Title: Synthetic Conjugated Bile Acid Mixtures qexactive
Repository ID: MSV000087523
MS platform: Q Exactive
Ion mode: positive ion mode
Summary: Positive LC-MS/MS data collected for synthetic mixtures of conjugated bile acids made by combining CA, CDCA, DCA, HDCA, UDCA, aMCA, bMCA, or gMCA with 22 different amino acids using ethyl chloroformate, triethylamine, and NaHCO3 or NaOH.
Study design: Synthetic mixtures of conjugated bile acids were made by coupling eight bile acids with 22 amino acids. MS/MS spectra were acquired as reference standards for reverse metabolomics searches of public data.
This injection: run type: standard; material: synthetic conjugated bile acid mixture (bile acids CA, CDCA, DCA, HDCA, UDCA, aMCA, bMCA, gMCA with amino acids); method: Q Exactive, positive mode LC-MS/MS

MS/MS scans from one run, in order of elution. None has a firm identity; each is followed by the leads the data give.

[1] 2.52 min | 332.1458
mz: 83.0605, int: 0.03 | mz: 84.0444, int: 0.04 | mz: 111.0553, int: 0.59 = C5H7N2O+ | mz: 121.0397, int: 0.05 = C6H5N2O+ | mz: 126.0550, int: 0.07 = C6H8NO2+ | mz: 137.0346, int: 0.11 = C6H5N2O2+ | mz: 139.0503, int: 0.12 = C6H7N2O2+ | mz: 139.0863, int: 0.03 | mz: 155.0452, int: 0.19 = C6H7N2O3+ | mz: 165.0296, int: 0.04 | mz: 183.0766, int: 1.00 = C8H11N2O3+ | mz: 211.0714, int: 0.48 = C9H11N2O4+ | mz: 254.1138, int: 0.04 | mz: 300.1192, int: 0.18 = C12H18N3O6+ (loss of CH4O)
-> Ion C13H22N3O7+, likely [M+H]+ of C13H21N3O7; structure open. Likely class: Carboxylic acids and derivatives. Confidence 0.78.

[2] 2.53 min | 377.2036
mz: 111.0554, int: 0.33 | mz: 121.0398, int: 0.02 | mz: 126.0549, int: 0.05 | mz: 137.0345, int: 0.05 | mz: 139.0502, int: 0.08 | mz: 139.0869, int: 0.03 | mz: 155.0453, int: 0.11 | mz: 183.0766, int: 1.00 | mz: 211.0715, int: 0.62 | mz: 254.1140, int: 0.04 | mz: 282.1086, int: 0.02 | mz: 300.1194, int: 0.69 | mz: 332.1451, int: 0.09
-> Small ions: 155.0453 C6H7N2O3+, 139.0502 C6H7N2O2+, 111.0554 C5H7N2O+. No confident formula. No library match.

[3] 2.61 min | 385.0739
mz: 90.0551, int: 0.13 = C3H8NO2+ | mz: 92.0166, int: 0.12 = C2H6NOS+ | mz: 117.9958, int: 0.05 = C3H4NO2S+ | mz: 120.0115, int: 0.04 | mz: 131.9937, int: 0.15 | mz: 136.0065, int: 0.02 | mz: 146.0272, int: 0.22 = C5H8NO2S+ | mz: 148.0066, int: 0.04 | mz: 148.0428, int: 0.30 = C5H10NO2S+ | mz: 164.0013, int: 0.37 = C4H6NO4S+ | mz: 173.0506, int: 0.03 | mz: 176.0377, int: 0.03 | mz: 177.9993, int: 0.16 | mz: 192.0326, int: 1.00 = C6H10NO4S+ from *SCC(NC(=O)OCC)C(=O)O | mz: 194.0482, int: 0.25 = C6H12NO4S+ from *SCC(NC(=O)OCC)C(=O)O | mz: 204.0151, int: 0.10 = C7H10NO2S2+ | mz: 250.0204, int: 0.45 = C8H12NO4S2+ | mz: 267.0471, int: 0.05 = C8H15N2O4S2+
-> Likely CCOC(=O)NC(CSSCC(NC(=O)OCC)C(=O)O)C(=O)O (C12H20N2O8S2, [M+H]+). Likely class: Carboxylic acids and derivatives. Confidence 0.73.
Structure candidates for C12H20N2O8S2 [M+H]+, most likely first: CCOC(=O)NC(CSSCC(NC(=O)OCC)C(=O)O)C(=O)O: 73%; none of these: 27%

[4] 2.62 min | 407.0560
mz: 90.9773, int: 0.04 | mz: 182.0430, int: 0.04 = C6H9NNaO4+ | mz: 214.0152, int: 0.08 = C6H9NNaO4S+ | mz: 216.0306, int: 0.25 = C6H11NNaO4S+ | mz: 248.0037, int: 0.06 | mz: 289.0285, int: 0.32 = C8H14N2NaO4S2+ | mz: 407.0563, int: 1.00 = C12H20N2NaO8S2+ (precursor)
-> Tentatively CCOC(=O)NC(CSSCC(NC(=O)OCC)C(=O)O)C(=O)O (C12H20N2O8S2, [M+Na]+). Likely class: Carboxylic acids and derivatives. Another ion of the same compound would help confirm this. Confidence 0.68.

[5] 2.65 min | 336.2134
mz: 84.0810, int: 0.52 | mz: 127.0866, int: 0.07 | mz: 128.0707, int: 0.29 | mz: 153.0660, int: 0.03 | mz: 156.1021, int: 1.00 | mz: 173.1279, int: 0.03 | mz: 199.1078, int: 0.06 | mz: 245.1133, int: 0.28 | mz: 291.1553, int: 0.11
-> Neutral losses: C2H7N to 291.1553. Ranked ion formulas (unconfirmed): C14H30N3O6+ (score 0.79, explains 71%). Top candidate: [M+H]+ of C14H29N3O6. If C14H30N3O6+: assigned ions: 291.1553 C12H23N2O6+, 156.1021 C8H14NO2+, 128.0707 C6H10NO2+, 127.0866 C6H11N2O+, 84.0810 C5H10N+. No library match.

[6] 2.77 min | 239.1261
mz: 79.9077, int: 0.05 | mz: 89.0597, int: 0.14 = C4H9O2+ | mz: 99.0443, int: 0.05 = C5H7O2+ | mz: 121.1014, int: 0.14 = C9H13+ | mz: 123.0416, int: 0.36 = C5H8NaO2+ | mz: 123.0808, int: 0.33 = C8H11O+ | mz: 125.0207, int: 0.12 = C4H6NaO3+ | mz: 163.0755, int: 0.07 | mz: 163.1122, int: 0.07 = C11H15O+ (loss of H5NaO3) | mz: 165.0888, int: 1.00 = C8H14NaO2+ (loss of C3H6O2) | mz: 181.0856, int: 0.10 | mz: 181.1227, int: 0.06 = C11H17O2+ (loss of H3NaO2) | mz: 239.1255, int: 0.70 = C11H20NaO4+ (precursor)
-> Ion C11H20NaO4+, likely [M+Na]+ of C11H20O4; structure open. Confidence 0.80.

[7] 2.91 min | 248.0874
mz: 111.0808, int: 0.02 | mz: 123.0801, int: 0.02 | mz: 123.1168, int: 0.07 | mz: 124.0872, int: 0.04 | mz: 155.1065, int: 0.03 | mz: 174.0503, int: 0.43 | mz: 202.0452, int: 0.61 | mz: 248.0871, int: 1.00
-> Neutral losses: C2H6O to 202.0452. Small ions: 124.0872 C6H10N3+, 123.1168 C9H15+. Ranked ion formulas (unconfirmed): C10H19NO2PS+ (score 0.08, explains 91%). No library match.

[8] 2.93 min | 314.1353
mz: 110.0713, int: 0.16 = C5H8N3+ | mz: 136.0507, int: 0.74 = C6H6N3O+ | mz: 138.1026, int: 0.14 = C7H12N3+ | mz: 154.0615, int: 0.05 = C6H8N3O2+ | mz: 164.0451, int: 0.04 = C7H6N3O2+ | mz: 164.0821, int: 0.42 = C8H10N3O+ | mz: 168.0768, int: 0.30 = C7H10N3O2+ | mz: 182.0925, int: 1.00 = C8H12N3O2+ | mz: 196.0717, int: 0.58 = C8H10N3O3+ | mz: 196.1086, int: 0.08 = C9H14N3O2+ | mz: 210.1234, int: 0.16 = C10H16N3O2+ | mz: 224.1027, int: 0.14 = C10H14N3O3+ (loss of C3H6O3) | mz: 242.1136, int: 0.28 = C10H16N3O4+ (loss of C3H4O2) | mz: 254.0872, int: 0.04 | mz: 254.1137, int: 0.78 = C11H16N3O4+ (loss of C2H4O2) | mz: 268.0940, int: 0.35 | mz: 286.1100, int: 0.04 | mz: 314.1350, int: 0.92 = C13H20N3O6+ (precursor)
-> Tentative composition C13H20N3O6+. Confidence 0.67.
